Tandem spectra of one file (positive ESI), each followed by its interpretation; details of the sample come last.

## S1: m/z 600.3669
59.067,18  184.073,450 [C5H15NO4P+]  195.037,8  217.016,26  262.052,28  319.195,546 [C22H25NO+•]  320.200,785  338.203,11  406.170,47  539.207,91  559.296,55  600.364,1000 [C31H55NO8P+ precursor]
What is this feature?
Best ion formula, uncertain: C31H55NO8P+. A better scan would help confirm this. Observed at 114 s.

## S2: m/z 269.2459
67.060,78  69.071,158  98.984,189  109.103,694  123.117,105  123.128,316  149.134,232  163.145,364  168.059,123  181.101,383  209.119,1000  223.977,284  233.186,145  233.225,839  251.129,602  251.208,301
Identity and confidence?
Precursor loses 2 H2O to 233.225. By mass alone: 123.117 C9H15+, 69.071 C5H9+. Observed at 65 s.

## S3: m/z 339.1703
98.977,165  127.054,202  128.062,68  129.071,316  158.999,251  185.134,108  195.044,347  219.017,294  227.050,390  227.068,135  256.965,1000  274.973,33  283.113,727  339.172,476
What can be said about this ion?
By mass alone: 129.071 C10H9+, 127.054 C10H7+. Observed at 65 s.

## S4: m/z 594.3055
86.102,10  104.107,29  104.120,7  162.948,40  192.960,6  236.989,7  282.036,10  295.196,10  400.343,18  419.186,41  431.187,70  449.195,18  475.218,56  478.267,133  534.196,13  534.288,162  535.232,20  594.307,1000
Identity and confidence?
Precursor loses C3H9N to 535.232, C2H4O2 to 534.288. By mass alone: 104.107 C5H14NO+. Observed at 91 s.

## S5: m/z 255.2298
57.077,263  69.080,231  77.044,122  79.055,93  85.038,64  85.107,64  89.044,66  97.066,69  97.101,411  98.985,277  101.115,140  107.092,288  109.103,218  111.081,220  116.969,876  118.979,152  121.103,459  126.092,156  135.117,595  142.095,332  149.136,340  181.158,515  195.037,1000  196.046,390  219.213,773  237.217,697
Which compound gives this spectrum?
Ion formula C16H31O2+; adduct and structure open. A better scan would help confirm this. Observed at 130 s.

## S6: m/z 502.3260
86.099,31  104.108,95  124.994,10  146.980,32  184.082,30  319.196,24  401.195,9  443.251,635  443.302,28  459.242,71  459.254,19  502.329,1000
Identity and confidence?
Best ion formula, uncertain: C24H50NNaO6P+. The call may need more than this one scan. Observed at 116 s.

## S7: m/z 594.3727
88.077,7  104.110,20  125.003,6  184.074,404 [C5H15NO4P+]  195.034,5  400.232,11  433.150,12  455.128,16  478.123,29  478.252,17  481.045,25  497.075,122  512.197,55  534.298,18  538.098,22  553.136,27  553.206,13  592.476,14  594.377,1000 [C29H57NO9P+ precursor]
Identity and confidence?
C29H57NO9P+; most likely C29H56NO9P as [M+H]+. No structure assigned. Likely class: Glycerophospholipids. Observed at 127 s.

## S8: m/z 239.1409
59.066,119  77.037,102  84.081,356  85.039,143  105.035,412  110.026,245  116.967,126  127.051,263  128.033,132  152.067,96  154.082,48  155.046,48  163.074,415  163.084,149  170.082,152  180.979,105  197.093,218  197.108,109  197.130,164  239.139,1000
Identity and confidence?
Precursor loses C2H2O to 197.130. By mass alone: 170.082 C8H12NO3+, 84.081 C5H10N+. Observed at 72 s.

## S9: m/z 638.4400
86.095,17  104.104,15  125.002,10  184.073,463 [C5H15NO4P+]  184.095,18  186.075,8  195.033,12  434.209,50  446.207,25  457.148,56  473.271,44  492.279,99  492.305,19  492.346,6  510.363,13  532.343,27  541.322,27  548.308,63  549.307,34  582.215,145  597.160,50  621.293,12  638.438,1000 [C32H65NO9P+ precursor]
Best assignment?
Probably PS O-26:0, C32H64NO9P, as [M+H]+. Observed at 119 s.

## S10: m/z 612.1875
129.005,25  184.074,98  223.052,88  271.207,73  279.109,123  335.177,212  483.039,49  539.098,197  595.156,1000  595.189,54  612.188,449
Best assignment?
Tentative formulas, best first: C22H39KNO16+ 0.08. Observed at 71 s.

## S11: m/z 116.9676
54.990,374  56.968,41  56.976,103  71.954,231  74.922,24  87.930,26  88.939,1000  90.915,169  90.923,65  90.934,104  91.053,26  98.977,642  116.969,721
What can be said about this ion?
Reads as inorganic or metal-containing ion. Observed at 67 s.

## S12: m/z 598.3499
104.109,11  116.976,33  184.076,296 [C12H10NO+]  241.106,48 [C12H17O5+]  285.010,35  300.066,71  396.365,41 [C28H46N+]  423.175,64  482.247,68 [C28H37NO4P+]  537.194,96  568.386,98  581.234,99  598.350,1000 [C31H53NO8P+ precursor]
Which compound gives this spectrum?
Best ion formula, uncertain: C31H53NO8P+. Likely class: Glycerophospholipids. Observed at 91 s.

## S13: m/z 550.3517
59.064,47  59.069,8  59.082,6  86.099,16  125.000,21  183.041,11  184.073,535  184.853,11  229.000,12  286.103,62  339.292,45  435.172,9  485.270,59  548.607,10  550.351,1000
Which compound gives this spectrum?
Tentative formulas, best first: C27H53NO8P+ 0.08. Observed at 108 s.

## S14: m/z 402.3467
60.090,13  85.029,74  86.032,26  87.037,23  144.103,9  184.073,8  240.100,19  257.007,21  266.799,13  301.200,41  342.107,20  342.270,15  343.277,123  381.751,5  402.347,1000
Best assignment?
By mass alone: 144.103 C7H14NO2+, 85.029 C4H5O2+. Observed at 93 s.

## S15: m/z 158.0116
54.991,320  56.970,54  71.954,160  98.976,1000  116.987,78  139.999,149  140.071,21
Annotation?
Reads as inorganic or metal-containing ion. Observed at 59 s.

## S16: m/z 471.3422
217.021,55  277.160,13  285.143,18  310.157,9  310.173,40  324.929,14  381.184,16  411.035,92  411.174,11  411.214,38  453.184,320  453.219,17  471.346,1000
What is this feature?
Best ion formula, uncertain: C28H48NaO4+. This ion alone may not settle the call. Observed at 133 s.

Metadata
Species named by the depositors: Homo sapiens/Rattus norvegicus
This injection: method: QTOF positive mode
Data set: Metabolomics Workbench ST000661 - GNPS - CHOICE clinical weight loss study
